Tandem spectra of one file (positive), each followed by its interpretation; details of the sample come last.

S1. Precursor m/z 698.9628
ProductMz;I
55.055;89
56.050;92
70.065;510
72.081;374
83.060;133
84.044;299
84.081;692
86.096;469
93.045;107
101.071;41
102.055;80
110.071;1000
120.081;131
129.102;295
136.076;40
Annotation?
Low-mass fragments fit 129.102 C6H13N2O+, 120.081 C8H10N+, 110.071 C5H8N3+, 102.055 C4H8NO2+, 93.045 C5H5N2+, 86.096 C5H12N+, 84.081 C5H10N+, 84.044 C4H6NO+, 83.060 C4H7N2+, 72.081 C4H10N+, 70.065 C4H8N+, 56.050 C3H6N+, 55.055 C4H7+. Possible markers: 110.071 (histidine immonium), 86.096 (leucine or isoleucine immonium), 84.081 (lysine or pipecolate immonium). No confident formula. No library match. It comes off at 370 s.

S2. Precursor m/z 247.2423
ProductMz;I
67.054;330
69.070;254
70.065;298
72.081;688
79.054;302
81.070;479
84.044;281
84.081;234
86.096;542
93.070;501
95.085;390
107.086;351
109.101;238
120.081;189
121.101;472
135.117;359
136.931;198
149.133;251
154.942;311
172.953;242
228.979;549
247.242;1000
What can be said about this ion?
Low-mass fragments fit 149.133 C11H17+, 135.117 C10H15+, 121.101 C9H13+, 109.101 C8H13+, 107.086 C8H11+, 95.085 C7H11+, 93.070 C7H9+, 81.070 C6H9+, 79.054 C6H7+, 69.070 C5H9+, 67.054 C5H7+. No confident formula. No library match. It comes off at 64 s.

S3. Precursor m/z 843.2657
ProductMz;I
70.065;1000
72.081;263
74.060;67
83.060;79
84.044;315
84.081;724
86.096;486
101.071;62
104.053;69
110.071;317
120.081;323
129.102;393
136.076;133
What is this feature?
Low-mass fragments fit 136.076 C8H10NO+, 129.102 C6H13N2O+, 120.081 C8H10N+, 110.071 C5H8N3+, 101.071 C4H9N2O+, 86.096 C5H12N+, 84.081 C5H10N+, 84.044 C4H6NO+, 83.060 C4H7N2+, 74.060 C3H8NO+, 72.081 C4H10N+, 70.065 C4H8N+. Possible markers: 120.081 (phenylalanine immonium), 110.071 (histidine immonium), 86.096 (leucine or isoleucine immonium). No confident formula. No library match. It comes off at 366 s.

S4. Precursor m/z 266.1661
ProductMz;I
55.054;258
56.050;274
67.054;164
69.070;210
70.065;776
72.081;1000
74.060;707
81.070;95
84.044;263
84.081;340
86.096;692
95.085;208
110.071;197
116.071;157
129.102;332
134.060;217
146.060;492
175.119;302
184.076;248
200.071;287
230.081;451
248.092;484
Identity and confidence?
Low-mass fragments fit 129.102 C6H13N2O+, 110.071 C5H8N3+, 95.085 C7H11+, 86.096 C5H12N+, 84.081 C5H10N+, 81.070 C6H9+, 72.081 C4H10N+, 70.065 C4H8N+, 69.070 C5H9+, 67.054 C5H7+, 56.050 C3H6N+, 55.054 C4H7+. Possible markers: 110.071 (histidine immonium), 84.081 (lysine or pipecolate immonium), 70.065 (proline immonium). No confident formula. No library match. It comes off at 64 s.

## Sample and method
Source: Mus musculus
Acquired on: Q Exactive
Sample: health: Chagas disease; material: large intestine tissue; method: reverse phase C8, positive ESI, Q Exactive Plus, ddMS2; treatment: Trypanosoma cruzi infection; setting: 7.5 cm from anus; time: 12 days post infection
Dataset: Mice GIMap Large-Intestine Positive
